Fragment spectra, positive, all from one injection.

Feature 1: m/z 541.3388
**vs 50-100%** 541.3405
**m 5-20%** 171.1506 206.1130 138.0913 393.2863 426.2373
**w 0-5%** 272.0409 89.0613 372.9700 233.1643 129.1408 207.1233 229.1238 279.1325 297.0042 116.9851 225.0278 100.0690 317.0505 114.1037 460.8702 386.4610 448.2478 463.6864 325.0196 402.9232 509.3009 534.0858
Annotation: Best ion formula, uncertain: C30H45N4O5+. This scan alone may not settle the call. Eluted at 2.7 min.

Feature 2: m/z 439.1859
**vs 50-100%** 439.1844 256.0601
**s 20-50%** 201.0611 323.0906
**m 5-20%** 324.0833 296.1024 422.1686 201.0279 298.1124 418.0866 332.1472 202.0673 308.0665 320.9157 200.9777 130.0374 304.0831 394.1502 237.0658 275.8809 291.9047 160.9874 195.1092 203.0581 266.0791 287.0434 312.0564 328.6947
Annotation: Best ion formula, uncertain: C24H27N2O6+. This scan alone may not settle the call. Eluted at 2.8 min.

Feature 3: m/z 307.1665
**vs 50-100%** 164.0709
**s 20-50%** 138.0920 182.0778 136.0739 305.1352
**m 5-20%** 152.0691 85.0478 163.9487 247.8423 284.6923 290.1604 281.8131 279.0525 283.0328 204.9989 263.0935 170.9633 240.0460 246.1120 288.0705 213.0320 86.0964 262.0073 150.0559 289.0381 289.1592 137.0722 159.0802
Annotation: Best ion formula, uncertain: C16H23N2O4+. Eluted at 2.8 min.

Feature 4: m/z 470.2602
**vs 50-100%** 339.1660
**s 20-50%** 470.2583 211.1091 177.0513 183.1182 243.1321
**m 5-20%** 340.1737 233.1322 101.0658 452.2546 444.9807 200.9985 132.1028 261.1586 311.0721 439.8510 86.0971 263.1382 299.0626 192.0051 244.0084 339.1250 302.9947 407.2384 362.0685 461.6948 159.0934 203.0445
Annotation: Best ion formula, uncertain: C21H36N5O7+. This scan alone may not settle the call. Eluted at 2.8 min.

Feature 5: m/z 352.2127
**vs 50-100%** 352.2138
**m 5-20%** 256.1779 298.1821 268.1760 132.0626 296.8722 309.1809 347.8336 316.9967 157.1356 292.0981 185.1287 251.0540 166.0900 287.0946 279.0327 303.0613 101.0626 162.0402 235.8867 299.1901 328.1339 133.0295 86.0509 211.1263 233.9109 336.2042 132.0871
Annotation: Best ion formula, uncertain: C19H30NO5+. This scan alone may not settle the call. Eluted at 2.8 min.

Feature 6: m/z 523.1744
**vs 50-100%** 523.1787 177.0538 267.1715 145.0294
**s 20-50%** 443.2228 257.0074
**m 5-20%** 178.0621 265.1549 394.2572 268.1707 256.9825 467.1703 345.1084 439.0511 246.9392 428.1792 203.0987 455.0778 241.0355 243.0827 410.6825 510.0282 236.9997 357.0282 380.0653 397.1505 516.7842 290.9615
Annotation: Likely formula C24H30N2O9S ([M+H]+, ion C24H31N2O9S+). Likely class: Cinnamic acids and derivatives. This scan alone may not settle the call. Eluted at 2.9 min.
Structure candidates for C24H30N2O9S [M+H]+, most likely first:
0.15 COc1cc(CCC(=O)NCCCCNC(=O)C=Cc2ccc(OS(=O)(=O)O)c(OC)c2)ccc1O (in silico)
0.85 other

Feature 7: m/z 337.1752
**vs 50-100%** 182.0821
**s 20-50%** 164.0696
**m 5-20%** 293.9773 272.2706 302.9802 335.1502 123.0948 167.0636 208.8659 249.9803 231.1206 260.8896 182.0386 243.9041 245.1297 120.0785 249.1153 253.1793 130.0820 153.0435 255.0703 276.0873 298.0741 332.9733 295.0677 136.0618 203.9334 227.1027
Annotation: Likely formula C17H24N2O5 ([M+H]+, ion C17H25N2O5+). This scan alone may not settle the call. Eluted at 2.9 min.

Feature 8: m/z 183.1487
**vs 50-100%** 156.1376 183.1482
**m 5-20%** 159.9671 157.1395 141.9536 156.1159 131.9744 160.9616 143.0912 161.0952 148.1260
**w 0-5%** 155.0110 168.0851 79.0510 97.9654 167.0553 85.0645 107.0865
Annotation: Likely formula C10H18N2O ([M+H]+, ion C10H19N2O+). Eluted at 3.0 min.

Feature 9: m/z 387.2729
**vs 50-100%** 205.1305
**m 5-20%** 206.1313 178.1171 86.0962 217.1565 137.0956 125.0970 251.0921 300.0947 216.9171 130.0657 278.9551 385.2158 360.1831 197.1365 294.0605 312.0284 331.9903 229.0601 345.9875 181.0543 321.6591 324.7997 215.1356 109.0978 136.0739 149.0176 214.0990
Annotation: The ion is C20H36N4NaO2+. This scan alone may not settle the call. Eluted at 3.1 min.

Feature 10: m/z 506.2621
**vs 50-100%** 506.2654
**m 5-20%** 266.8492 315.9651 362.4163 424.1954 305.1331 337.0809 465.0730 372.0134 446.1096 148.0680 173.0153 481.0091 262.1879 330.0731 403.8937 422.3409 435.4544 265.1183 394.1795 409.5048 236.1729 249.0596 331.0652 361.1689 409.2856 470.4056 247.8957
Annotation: Best ion formula, uncertain: C27H37N3NaO5+. Another ion of the same compound would help confirm this. Eluted at 3.1 min.

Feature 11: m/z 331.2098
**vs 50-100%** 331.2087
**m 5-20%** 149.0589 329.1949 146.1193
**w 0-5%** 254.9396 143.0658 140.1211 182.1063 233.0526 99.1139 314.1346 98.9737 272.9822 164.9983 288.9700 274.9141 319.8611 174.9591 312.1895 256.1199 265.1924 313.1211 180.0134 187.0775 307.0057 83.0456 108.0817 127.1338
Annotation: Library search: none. No formula scored well. Small ions: 108.0817 C7H10N+. Eluted at 3.1 min.

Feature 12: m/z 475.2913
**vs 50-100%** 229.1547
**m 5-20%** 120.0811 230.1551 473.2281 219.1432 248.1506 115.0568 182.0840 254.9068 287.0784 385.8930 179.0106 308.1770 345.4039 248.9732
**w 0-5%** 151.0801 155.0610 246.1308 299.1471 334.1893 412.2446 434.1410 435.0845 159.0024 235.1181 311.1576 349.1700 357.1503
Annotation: Best ion formula, uncertain: C25H39N4O5+. This scan alone may not settle the call. Eluted at 3.2 min.

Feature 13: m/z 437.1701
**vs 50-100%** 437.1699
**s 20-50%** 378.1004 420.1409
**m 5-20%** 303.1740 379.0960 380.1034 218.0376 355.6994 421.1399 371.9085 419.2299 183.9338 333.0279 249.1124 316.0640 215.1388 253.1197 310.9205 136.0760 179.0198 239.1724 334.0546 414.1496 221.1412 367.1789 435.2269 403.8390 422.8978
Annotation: Best ion formula, uncertain: C24H25N2O6+. This scan alone may not settle the call. Eluted at 3.2 min.

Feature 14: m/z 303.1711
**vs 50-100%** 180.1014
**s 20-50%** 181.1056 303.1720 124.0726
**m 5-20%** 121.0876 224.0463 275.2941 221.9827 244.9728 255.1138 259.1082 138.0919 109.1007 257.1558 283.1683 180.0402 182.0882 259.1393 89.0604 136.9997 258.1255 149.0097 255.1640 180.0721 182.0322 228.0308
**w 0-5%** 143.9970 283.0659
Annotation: Best ion formula, uncertain: C17H23N2O3+. Eluted at 3.2 min.

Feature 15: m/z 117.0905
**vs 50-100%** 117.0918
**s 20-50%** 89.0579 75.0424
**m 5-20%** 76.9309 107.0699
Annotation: Likely formula C6H12O2 ([M+H]+, ion C6H13O2+). Eluted at 3.3 min.

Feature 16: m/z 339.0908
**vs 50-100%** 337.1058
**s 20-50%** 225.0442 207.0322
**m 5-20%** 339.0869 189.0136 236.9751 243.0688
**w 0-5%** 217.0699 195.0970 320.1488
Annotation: Likely siloxane background ion. Eluted at 3.3 min.

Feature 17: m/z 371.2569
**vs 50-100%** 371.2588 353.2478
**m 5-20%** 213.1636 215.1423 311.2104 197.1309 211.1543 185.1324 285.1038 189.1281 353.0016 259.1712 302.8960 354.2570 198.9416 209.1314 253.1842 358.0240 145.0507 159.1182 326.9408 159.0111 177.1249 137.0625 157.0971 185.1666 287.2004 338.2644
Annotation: The ion is C24H35O3+. This scan alone may not settle the call. Eluted at 3.6 min.

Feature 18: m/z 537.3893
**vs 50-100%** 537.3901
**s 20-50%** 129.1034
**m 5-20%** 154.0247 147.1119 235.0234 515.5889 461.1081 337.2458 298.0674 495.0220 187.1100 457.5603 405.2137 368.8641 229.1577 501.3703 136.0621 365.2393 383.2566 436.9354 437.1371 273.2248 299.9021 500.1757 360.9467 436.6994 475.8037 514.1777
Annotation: The ion is C30H53N2O6+. This scan alone may not settle the call. Eluted at 3.7 min.

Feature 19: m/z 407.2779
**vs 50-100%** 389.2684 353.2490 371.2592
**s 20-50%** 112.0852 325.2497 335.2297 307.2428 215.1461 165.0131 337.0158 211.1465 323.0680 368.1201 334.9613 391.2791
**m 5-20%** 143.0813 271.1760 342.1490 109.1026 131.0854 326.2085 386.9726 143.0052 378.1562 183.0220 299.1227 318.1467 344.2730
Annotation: Best ion formula, uncertain: C24H39O5+. Some main peaks are unassigned, so the spectrum may be mixed. Eluted at 3.8 min.

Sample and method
Species: Homo sapiens
Instrument: impact
Study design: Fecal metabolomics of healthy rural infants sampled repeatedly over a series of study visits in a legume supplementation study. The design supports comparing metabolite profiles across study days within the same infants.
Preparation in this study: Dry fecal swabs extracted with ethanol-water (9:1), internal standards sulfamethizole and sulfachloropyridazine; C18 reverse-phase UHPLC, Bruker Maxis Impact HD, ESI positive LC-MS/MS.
Clinical group: healthy
Extract: ethanol-water (9:1)
Method: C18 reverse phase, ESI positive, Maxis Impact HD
Time: day 2
Material: feces
Dataset: Malawi Legume Study
Keywords: Stool, metabolomics
